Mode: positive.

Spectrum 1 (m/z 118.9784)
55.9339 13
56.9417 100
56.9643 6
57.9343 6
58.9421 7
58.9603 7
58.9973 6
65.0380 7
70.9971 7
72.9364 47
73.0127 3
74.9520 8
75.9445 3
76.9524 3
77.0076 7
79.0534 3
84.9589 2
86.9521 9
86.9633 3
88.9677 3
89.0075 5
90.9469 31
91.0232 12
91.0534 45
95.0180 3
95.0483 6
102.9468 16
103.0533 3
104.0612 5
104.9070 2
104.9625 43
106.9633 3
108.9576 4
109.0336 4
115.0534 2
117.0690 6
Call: Probably not a sample metabolite as such: iron adduct ion, FeC2H7O2+. Confidence 0.97. Retention 15.2 min.

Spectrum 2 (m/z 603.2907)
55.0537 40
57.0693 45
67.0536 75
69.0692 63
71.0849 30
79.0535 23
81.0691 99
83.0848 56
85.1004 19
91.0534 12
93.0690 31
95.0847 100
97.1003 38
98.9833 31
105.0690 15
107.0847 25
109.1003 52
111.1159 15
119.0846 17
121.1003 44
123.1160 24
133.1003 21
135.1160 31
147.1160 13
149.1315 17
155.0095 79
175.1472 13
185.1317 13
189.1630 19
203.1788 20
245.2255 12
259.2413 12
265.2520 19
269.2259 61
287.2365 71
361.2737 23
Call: Probably LPI 20:4, C29H49O12P, as [M+H-H2O]+. Confidence 0.85. Retention 15.2 min.
Peak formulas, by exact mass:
55.0537 = C4H7+
57.0693 = C4H9+
67.0536 = C5H7+
69.0692 = C5H9+
71.0849 = C5H11+
79.0535 = C6H7+
81.0691 = C6H9+
83.0848 = C6H11+
85.1004 = C6H13+
91.0534 = C7H7+
93.0690 = C7H9+
95.0847 = C7H11+
97.1003 = C7H13+
98.9833 = H4O4P+
105.0690 = C8H9+
107.0847 = C8H11+
109.1003 = C8H13+
111.1159 = C8H15+
119.0846 = C9H11+
121.1003 = C9H13+
123.1160 = C9H15+
133.1003 = C10H13+
135.1160 = C10H15+
147.1160 = C11H15+
149.1315 = C11H17+
155.0095 = C3H8O5P+
175.1472 = C13H19+
185.1317 = C14H17+
189.1630 = C14H21+
203.1788 = C15H23+
245.2255 = C18H29+

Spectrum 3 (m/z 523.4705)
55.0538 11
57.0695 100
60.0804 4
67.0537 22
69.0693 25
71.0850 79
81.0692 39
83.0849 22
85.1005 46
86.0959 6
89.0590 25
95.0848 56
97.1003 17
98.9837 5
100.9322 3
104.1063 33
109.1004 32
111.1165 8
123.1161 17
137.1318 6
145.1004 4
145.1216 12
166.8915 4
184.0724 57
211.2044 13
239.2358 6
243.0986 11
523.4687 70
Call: By mass alone: 145.1216 C8H17O2+, 137.1318 C10H17+, 123.1161 C9H15+, 111.1165 C8H15+, 109.1004 C8H13+, 104.1063 C5H14NO+, 97.1003 C7H13+, 95.0848 C7H11+, 89.0590 C4H9O2+, 86.0959 C5H12N+, 85.1005 C6H13+, 83.0849 C6H11+, 81.0692 C6H9+, 71.0850 C5H11+, 69.0693 C5H9+, 67.0537 C5H7+, 57.0695 C4H9+, 55.0538 C4H7+. Retention 15.3 min.

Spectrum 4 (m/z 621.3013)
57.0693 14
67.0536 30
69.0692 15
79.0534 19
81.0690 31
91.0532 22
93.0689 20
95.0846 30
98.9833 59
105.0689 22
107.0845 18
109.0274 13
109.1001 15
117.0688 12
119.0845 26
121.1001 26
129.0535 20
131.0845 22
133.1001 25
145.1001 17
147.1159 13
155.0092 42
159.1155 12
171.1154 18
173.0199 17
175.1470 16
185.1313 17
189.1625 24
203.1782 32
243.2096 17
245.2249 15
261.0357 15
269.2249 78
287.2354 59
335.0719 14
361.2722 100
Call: Tentatively the lipid LPI 20:4 (C29H49O12P, [M+H]+). Confidence 0.51. Retention 15.2 min.
Peak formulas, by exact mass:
57.0693 = C4H9+
67.0536 = C5H7+
69.0692 = C5H9+
79.0534 = C6H7+
81.0690 = C6H9+
91.0532 = C7H7+
93.0689 = C7H9+
95.0846 = C7H11+
98.9833 = H4O4P+
105.0689 = C8H9+
107.0845 = C8H11+
109.0274 = C6H5O2+
109.1001 = C8H13+
117.0688 = C9H9+
119.0845 = C9H11+
121.1001 = C9H13+
129.0535 = C6H9O3+
131.0845 = C10H11+
133.1001 = C10H13+
145.1001 = C11H13+
147.1159 = C11H15+
155.0092 = C3H8O5P+
159.1155 = C12H15+
171.1154 = C13H15+
173.0199 = C3H10O6P+
175.1470 = C13H19+
185.1313 = C14H17+
189.1625 = C14H21+
203.1782 = C15H23+
243.2096 = C18H27+
245.2249 = C18H29+
261.0357 = C6H14O9P+
269.2249 = C20H29+
287.2354 = C20H31O+
335.0719 = C9H20O11P+
361.2722 = C23H37O3+

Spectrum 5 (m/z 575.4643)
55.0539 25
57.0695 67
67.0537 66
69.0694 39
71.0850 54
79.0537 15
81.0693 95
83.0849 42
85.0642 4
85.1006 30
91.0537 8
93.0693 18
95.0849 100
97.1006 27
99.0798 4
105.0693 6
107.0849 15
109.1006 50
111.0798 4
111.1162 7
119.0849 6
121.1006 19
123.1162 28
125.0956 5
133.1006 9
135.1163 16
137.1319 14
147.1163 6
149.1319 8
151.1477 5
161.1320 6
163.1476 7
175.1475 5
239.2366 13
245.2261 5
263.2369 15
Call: Tentative composition C36H63O5+. Confidence 0.86. Retention 15.3 min.
Peak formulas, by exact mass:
55.0539 = C4H7+
57.0695 = C4H9+
67.0537 = C5H7+
69.0694 = C5H9+
71.0850 = C5H11+
79.0537 = C6H7+
81.0693 = C6H9+
83.0849 = C6H11+
85.1006 = C6H13+
91.0537 = C7H7+
93.0693 = C7H9+
95.0849 = C7H11+
97.1006 = C7H13+
105.0693 = C8H9+
107.0849 = C8H11+
109.1006 = C8H13+
111.1162 = C8H15+
119.0849 = C9H11+
121.1006 = C9H13+
123.1162 = C9H15+
125.0956 = C8H13O+
133.1006 = C10H13+
135.1163 = C10H15+
137.1319 = C10H17+
147.1163 = C11H15+
149.1319 = C11H17+
151.1477 = C11H19+
161.1320 = C12H17+
163.1476 = C12H19+
175.1475 = C13H19+

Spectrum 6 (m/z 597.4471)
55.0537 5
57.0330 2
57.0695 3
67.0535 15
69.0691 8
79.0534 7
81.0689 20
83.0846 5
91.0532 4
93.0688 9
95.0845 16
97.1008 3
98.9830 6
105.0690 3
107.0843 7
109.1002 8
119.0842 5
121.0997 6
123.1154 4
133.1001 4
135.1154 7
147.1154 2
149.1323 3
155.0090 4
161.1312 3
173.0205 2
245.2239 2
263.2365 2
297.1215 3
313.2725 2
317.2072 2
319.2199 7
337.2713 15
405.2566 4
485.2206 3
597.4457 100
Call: Tentative composition C36H62NaO5+. This ion alone may not settle the call. Confidence 0.84. Retention 15.3 min.
Peak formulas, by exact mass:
55.0537 = C4H7+
57.0330 = C3H5O+
57.0695 = C4H9+
67.0535 = C5H7+
69.0691 = C5H9+
79.0534 = C6H7+
81.0689 = C6H9+
83.0846 = C6H11+
91.0532 = C7H7+
93.0688 = C7H9+
95.0845 = C7H11+
97.1008 = C7H13+
105.0690 = C8H9+
107.0843 = C8H11+
109.1002 = C8H13+
119.0842 = C9H11+
121.0997 = C9H13+
123.1154 = C9H15+
133.1001 = C10H13+
135.1154 = C10H15+
147.1154 = C11H15+
149.1323 = C11H17+
161.1312 = C12H17+
173.0205 = C8H6NaO3+
245.2239 = C18H29+
313.2725 = C19H37O3+
317.2072 = C18H30NaO3+
337.2713 = C21H37O3+
597.4457 = C36H62NaO5+ precursor

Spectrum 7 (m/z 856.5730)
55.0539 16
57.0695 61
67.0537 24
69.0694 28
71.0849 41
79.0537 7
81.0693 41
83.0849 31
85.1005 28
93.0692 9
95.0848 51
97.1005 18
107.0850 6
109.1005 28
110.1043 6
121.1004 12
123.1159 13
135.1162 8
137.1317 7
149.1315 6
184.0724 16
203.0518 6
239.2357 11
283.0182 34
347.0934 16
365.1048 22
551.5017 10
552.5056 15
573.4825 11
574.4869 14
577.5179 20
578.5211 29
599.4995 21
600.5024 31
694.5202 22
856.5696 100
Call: Probably Hex2Cer 32:1;O2, C44H83NO13, as [M+Na]+. A better scan would help confirm this. Confidence 0.89. Retention 15.3 min.
Peak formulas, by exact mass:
55.0539 = C4H7+
57.0695 = C4H9+
67.0537 = C5H7+
69.0694 = C5H9+
71.0849 = C5H11+
79.0537 = C6H7+
81.0693 = C6H9+
83.0849 = C6H11+
85.1005 = C6H13+
93.0692 = C7H9+
95.0848 = C7H11+
97.1005 = C7H13+
107.0850 = C8H11+
109.1005 = C8H13+
121.1004 = C9H13+
123.1159 = C9H15+
135.1162 = C10H15+
137.1317 = C10H17+
149.1315 = C11H17+
203.0518 = C6H12NaO6+
239.2357 = C16H31O+
347.0934 = C12H20NaO10+
365.1048 = C14H21O11+
551.5017 = C35H67O4+
552.5056 = C36H67NNaO+
856.5696 = C44H83NNaO13+ precursor

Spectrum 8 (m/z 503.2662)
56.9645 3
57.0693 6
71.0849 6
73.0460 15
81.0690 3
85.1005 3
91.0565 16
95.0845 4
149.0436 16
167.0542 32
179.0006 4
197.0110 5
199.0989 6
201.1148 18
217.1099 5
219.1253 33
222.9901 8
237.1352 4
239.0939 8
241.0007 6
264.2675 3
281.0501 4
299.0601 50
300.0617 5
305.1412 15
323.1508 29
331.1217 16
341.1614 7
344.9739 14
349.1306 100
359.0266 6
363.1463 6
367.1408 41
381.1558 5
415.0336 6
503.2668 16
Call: By mass alone: 149.0436 C5H9O5+, 71.0849 C5H11+, 57.0693 C4H9+. Retention 15.3 min.

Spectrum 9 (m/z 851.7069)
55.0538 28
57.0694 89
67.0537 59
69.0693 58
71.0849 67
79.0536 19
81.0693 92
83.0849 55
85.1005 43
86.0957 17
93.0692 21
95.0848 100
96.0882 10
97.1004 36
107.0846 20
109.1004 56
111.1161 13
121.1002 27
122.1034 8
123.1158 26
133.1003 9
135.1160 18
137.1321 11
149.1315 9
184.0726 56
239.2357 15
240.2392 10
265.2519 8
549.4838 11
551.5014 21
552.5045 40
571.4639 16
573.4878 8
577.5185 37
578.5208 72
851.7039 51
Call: By mass alone: 149.1315 C11H17+, 137.1321 C10H17+, 135.1160 C10H15+, 133.1003 C10H13+, 123.1158 C9H15+, 121.1002 C9H13+, 111.1161 C8H15+, 109.1004 C8H13+, 107.0846 C8H11+, 97.1004 C7H13+, 95.0848 C7H11+, 93.0692 C7H9+, 86.0957 C5H12N+, 85.1005 C6H13+, 83.0849 C6H11+, 81.0693 C6H9+, 79.0536 C6H7+, 71.0849 C5H11+, 69.0693 C5H9+, 67.0537 C5H7+, 57.0694 C4H9+, 55.0538 C4H7+. Retention 15.2 min.

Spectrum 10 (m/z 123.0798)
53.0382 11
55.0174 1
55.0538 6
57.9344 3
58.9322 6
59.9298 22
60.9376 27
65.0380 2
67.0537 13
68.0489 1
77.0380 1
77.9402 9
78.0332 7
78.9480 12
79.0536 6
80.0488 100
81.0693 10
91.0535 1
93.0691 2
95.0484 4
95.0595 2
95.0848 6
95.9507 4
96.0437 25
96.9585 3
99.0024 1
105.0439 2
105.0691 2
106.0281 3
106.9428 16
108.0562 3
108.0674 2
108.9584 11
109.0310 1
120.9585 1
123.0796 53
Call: Ion C8H11O+, likely [M+H]+ of C8H10O; structure open. Retention 15.3 min.

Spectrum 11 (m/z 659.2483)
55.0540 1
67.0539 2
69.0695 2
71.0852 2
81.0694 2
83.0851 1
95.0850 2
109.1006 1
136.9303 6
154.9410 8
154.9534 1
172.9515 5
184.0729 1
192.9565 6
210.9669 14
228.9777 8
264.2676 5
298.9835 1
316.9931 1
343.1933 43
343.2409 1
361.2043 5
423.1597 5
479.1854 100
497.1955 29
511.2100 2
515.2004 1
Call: Neutral losses: C6H10O5 to 497.1955, C6H12O6 to 479.1854. Retention 15.3 min.

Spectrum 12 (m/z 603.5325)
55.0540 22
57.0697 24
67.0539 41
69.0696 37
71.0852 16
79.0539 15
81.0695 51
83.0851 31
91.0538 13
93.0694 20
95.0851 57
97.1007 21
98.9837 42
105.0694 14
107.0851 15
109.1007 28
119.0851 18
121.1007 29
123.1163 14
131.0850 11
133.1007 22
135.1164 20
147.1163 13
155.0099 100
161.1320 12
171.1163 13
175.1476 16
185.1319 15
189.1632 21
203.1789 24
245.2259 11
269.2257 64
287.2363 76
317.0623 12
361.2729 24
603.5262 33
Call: The ion is C39H71O4+. Class: Glycerolipids. A better scan would help confirm this. Confidence 0.93. Retention 15.3 min.
Peak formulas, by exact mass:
55.0540 = C4H7+
57.0697 = C4H9+
67.0539 = C5H7+
69.0696 = C5H9+
71.0852 = C5H11+
79.0539 = C6H7+
81.0695 = C6H9+
83.0851 = C6H11+
91.0538 = C7H7+
93.0694 = C7H9+
95.0851 = C7H11+
97.1007 = C7H13+
105.0694 = C8H9+
107.0851 = C8H11+
109.1007 = C8H13+
119.0851 = C9H11+
121.1007 = C9H13+
123.1163 = C9H15+
131.0850 = C10H11+
133.1007 = C10H13+
135.1164 = C10H15+
147.1163 = C11H15+
161.1320 = C12H17+
171.1163 = C13H15+
175.1476 = C13H19+
185.1319 = C14H17+
189.1632 = C14H21+
203.1789 = C15H23+
603.5262 = C39H71O4+ precursor

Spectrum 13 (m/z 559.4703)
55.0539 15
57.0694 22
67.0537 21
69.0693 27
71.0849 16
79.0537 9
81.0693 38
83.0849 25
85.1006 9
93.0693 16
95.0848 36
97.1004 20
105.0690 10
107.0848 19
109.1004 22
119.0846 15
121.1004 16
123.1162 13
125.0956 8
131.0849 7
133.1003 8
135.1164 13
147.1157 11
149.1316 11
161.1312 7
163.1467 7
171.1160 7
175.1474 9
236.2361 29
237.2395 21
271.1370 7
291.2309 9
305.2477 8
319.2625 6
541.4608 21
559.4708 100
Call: Tentative composition C36H63O4+. Confidence 0.82. Retention 15.3 min.
Peak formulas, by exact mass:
55.0539 = C4H7+
57.0694 = C4H9+
67.0537 = C5H7+
69.0693 = C5H9+
71.0849 = C5H11+
79.0537 = C6H7+
81.0693 = C6H9+
83.0849 = C6H11+
85.1006 = C6H13+
93.0693 = C7H9+
95.0848 = C7H11+
97.1004 = C7H13+
105.0690 = C8H9+
107.0848 = C8H11+
109.1004 = C8H13+
119.0846 = C9H11+
121.1004 = C9H13+
123.1162 = C9H15+
125.0956 = C8H13O+
131.0849 = C10H11+
133.1003 = C10H13+
135.1164 = C10H15+
147.1157 = C11H15+
149.1316 = C11H17+
161.1312 = C12H17+
163.1467 = C12H19+
171.1160 = C13H15+
175.1474 = C13H19+
291.2309 = C19H31O2+
559.4708 = C36H63O4+ precursor

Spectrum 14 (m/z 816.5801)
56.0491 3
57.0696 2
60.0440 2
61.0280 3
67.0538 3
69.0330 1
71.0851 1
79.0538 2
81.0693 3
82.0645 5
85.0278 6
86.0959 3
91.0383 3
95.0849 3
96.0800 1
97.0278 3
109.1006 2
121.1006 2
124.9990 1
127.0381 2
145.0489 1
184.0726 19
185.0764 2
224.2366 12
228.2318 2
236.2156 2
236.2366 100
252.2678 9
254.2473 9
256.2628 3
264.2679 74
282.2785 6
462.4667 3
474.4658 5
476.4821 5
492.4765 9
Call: Tentatively the lipid Hex2Cer 32:1;O2 (C44H83NO13, [M+H-H2O]+). Confidence 0.57. Retention 15.3 min.
Peak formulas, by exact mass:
82.0645 = C5H8N+
85.0278 = C4H5O2+
184.0726 = C9H12O4+•
224.2366 = C15H30N+
236.2366 = C16H30N+
252.2678 = C17H34N+

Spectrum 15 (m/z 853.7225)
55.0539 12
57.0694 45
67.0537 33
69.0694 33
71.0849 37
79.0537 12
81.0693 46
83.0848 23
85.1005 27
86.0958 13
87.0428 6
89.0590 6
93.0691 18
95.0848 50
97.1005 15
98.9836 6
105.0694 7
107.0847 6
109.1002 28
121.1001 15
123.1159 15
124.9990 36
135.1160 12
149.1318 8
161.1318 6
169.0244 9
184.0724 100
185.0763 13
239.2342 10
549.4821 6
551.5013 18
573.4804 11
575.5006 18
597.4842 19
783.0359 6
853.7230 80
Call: By mass alone: 161.1318 C12H17+, 149.1318 C11H17+, 135.1160 C10H15+, 123.1159 C9H15+, 121.1001 C9H13+, 109.1002 C8H13+, 107.0847 C8H11+, 105.0694 C8H9+, 97.1005 C7H13+, 95.0848 C7H11+, 93.0691 C7H9+, 89.0590 C4H9O2+, 86.0958 C5H12N+, 85.1005 C6H13+, 83.0848 C6H11+, 81.0693 C6H9+, 79.0537 C6H7+, 71.0849 C5H11+, 69.0694 C5H9+, 67.0537 C5H7+, 57.0694 C4H9+, 55.0539 C4H7+. Retention 15.3 min.

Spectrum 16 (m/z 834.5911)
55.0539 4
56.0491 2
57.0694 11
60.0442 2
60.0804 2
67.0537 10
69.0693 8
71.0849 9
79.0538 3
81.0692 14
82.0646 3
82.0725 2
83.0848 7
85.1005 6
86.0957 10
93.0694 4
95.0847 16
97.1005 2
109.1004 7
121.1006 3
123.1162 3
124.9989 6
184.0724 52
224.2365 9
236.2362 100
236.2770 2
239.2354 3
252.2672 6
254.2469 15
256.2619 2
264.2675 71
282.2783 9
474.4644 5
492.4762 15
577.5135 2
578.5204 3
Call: By mass alone: 109.1004 C8H13+, 95.0847 C7H11+, 86.0957 C5H12N+, 85.1005 C6H13+, 83.0848 C6H11+, 81.0692 C6H9+, 71.0849 C5H11+, 69.0693 C5H9+, 67.0537 C5H7+, 57.0694 C4H9+. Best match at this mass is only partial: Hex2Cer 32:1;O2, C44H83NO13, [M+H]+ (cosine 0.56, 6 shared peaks). Retention 15.2 min.

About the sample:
Source: Homo sapiens
Instrument: Orbitrap Fusion Lumos
Study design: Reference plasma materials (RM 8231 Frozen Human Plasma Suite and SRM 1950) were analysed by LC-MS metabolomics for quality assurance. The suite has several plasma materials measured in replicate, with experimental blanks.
Method: C18 HSS T3, positive mode
Material: plasma (NIST SRM 1950)
Extract: cold ethanol protein precipitation
Project: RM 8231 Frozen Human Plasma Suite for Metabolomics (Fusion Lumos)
